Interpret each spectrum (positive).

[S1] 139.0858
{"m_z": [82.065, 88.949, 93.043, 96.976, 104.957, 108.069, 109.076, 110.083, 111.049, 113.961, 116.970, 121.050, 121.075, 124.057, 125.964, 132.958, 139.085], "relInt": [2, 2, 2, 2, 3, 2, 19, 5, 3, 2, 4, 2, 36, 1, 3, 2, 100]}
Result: Likely formula C7H10N2O ([M+H]+, ion C7H11N2O+). A better scan would help confirm this. (p = 0.81). Retention time: 10.3 min.
Ranked candidates for C7H10N2O [M+H]+: 3-(2-methyl-1H-imidazol-5-yl)prop-2-en-1-ol, Cc1ncc(C=CCO)[nH]1, p=7%; 3-(5-methyl-1H-imidazol-4-yl)prop-2-en-1-ol, Cc1[nH]cnc1C=CCO, p=6%; other, p=87%
Peak formulas, by exact mass: 82.065 C5H8N+ (loss of C2H3NO); 93.043 C5H5N2+ (loss of C2H6O); 109.076 C6H9N2+ (loss of CH2O); 121.075 C7H9N2+ (loss of H2O); 139.085 C7H11N2O+ (precursor)

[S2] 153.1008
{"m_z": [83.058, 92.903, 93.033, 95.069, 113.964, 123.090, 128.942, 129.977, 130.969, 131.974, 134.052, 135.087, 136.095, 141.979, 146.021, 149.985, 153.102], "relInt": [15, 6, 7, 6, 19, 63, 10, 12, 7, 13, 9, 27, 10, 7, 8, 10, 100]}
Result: Neutral losses: CH2O to 123.090. Fragments with one fitting formula: 123.090 C7H11N2+, 93.033 C6H5O+. No formula scored well. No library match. Retention time: 10.3 min.

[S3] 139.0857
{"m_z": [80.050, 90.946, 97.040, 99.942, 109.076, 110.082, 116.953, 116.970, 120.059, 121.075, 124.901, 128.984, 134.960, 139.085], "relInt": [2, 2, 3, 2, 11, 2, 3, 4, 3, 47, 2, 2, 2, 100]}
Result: Likely formula C7H10N2O ([M+H]+, ion C7H11N2O+). A better scan would help confirm this. (p = 0.81). Retention time: 10.3 min.
Ranked candidates for C7H10N2O [M+H]+: 3-(2-methyl-1H-imidazol-5-yl)prop-2-en-1-ol, Cc1ncc(C=CCO)[nH]1, p=7%; 3-(5-methyl-1H-imidazol-4-yl)prop-2-en-1-ol, Cc1[nH]cnc1C=CCO, p=6%; other, p=87%
Peak formulas, by exact mass: 109.076 C6H9N2+ (loss of CH2O); 121.075 C7H9N2+ (loss of H2O); 139.085 C7H11N2O+ (precursor)

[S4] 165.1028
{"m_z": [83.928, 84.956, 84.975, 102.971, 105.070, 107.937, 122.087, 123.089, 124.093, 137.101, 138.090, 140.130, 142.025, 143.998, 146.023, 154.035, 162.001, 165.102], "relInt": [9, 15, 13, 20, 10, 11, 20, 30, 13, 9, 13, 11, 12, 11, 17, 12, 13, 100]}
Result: Best ion formula, uncertain: C9H13N2O+. A better scan would help confirm this. Some main peaks are unassigned, so the spectrum may be mixed. Retention time: 10.4 min.

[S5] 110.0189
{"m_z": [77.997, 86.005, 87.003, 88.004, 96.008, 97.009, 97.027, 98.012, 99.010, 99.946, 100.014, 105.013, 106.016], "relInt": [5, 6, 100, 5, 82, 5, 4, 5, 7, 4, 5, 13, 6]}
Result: Likely magnesium adduct ion: MgC2H7O2Na+. (p = 0.81). Retention time: 10.4 min.

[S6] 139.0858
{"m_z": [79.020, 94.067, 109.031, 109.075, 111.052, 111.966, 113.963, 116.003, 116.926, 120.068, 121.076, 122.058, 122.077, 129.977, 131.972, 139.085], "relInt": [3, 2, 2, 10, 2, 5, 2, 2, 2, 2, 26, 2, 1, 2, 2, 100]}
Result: Likely formula C7H10N2O ([M+H]+, ion C7H11N2O+). (p = 0.82). Retention time: 10.4 min.
Ranked candidates for C7H10N2O [M+H]+: 3-(2-methyl-1H-imidazol-5-yl)prop-2-en-1-ol, Cc1ncc(C=CCO)[nH]1, p=8%; 3-(5-methyl-1H-imidazol-4-yl)prop-2-en-1-ol, Cc1[nH]cnc1C=CCO, p=7%; other, p=85%
Peak formulas, by exact mass: 109.075 C6H9N2+ (loss of CH2O); 121.076 C7H9N2+ (loss of H2O); 122.058 C7H8NO+ (loss of NH3); 139.085 C7H11N2O+ (precursor)

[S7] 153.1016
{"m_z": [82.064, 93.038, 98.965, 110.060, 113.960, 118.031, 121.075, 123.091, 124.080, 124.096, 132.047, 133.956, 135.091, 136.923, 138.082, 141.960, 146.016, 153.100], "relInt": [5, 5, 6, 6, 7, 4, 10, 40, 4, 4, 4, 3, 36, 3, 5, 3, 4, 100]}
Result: Likely formula C8H12N2O ([M+H]+, ion C8H13N2O+). (p = 0.87). Retention time: 10.4 min.
Ranked candidates for C8H12N2O [M+H]+: CCc1cncc(CCO)n1 (in silico), p=6%; [6-(dimethylamino)-3-pyridinyl]methanol, CN(C)c1ccc(CO)cn1, p=4%; CCc1cnc(CCO)cn1 (in silico), p=4%; Cc1cnc(CCO)c(C)n1 (in silico), p=3%; other, p=83%
Peak formulas, by exact mass: 82.064 C5H8N+ (loss of C3H5NO); 121.075 C7H9N2+ (loss of CH4O); 123.091 C7H11N2+ (loss of CH2O); 135.091 C8H11N2+ (loss of H2O); 153.100 C8H13N2O+ (precursor)

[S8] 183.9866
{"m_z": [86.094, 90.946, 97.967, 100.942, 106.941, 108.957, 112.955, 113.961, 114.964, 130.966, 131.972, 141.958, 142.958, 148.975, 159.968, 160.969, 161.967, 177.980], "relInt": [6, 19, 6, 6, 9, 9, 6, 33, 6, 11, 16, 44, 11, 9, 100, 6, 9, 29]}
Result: Reads as inorganic or metal-containing ion. (p = 0.80). Retention time: 10.4 min.

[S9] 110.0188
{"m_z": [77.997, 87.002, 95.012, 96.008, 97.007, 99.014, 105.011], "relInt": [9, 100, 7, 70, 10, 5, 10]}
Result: Likely magnesium adduct ion: MgC2H7O2Na+. (p = 0.81). Retention time: 10.4 min.

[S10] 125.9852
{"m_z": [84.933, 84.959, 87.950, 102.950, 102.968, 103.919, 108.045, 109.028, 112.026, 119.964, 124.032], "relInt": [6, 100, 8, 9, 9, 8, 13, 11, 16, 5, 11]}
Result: Reads as inorganic or metal-containing ion. A better scan would help confirm this. (p = 0.69). Retention time: 10.4 min.

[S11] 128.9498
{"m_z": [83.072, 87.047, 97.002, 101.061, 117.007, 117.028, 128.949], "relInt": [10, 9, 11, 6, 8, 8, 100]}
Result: Best ion formula, uncertain: C2H3Cl2O2+. A better scan would help confirm this. Retention time: 10.4 min.

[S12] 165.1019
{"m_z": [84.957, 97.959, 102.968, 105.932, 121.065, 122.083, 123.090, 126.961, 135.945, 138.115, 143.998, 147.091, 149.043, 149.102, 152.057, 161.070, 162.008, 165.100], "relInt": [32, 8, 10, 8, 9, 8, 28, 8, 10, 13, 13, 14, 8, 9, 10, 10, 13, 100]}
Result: Best ion formula, uncertain: C9H13N2O+. Retention time: 10.4 min.

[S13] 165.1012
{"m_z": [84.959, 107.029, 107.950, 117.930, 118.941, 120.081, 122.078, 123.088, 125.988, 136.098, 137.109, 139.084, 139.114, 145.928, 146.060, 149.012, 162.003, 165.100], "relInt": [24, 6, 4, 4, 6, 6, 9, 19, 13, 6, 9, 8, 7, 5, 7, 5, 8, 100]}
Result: Composition C9H13N2O+; not identified further. A better scan would help confirm this. Retention time: 10.4 min.

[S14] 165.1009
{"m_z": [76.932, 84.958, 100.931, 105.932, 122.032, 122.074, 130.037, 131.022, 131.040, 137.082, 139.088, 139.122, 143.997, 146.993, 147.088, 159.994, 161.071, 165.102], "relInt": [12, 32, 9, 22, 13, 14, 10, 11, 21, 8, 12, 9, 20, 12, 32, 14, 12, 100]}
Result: Best ion formula, uncertain: C9H13N2O+. A better scan would help confirm this. Some main peaks are unassigned, so the spectrum may be mixed. Retention time: 10.4 min.

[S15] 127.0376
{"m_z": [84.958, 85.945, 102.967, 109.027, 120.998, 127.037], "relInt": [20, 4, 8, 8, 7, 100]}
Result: Reads as inorganic or metal-containing ion. A better scan would help confirm this. (p = 0.73). Retention time: 10.5 min.

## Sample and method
Species: Escherichia coli
Acquired on: maXis 4G
Extract: solid-phase extraction, methanol eluate
Material: culture supernatant
Medium: tryptic soy broth
Title: AMG Bloom Attack
Tags: bacteria, cultures, bloom
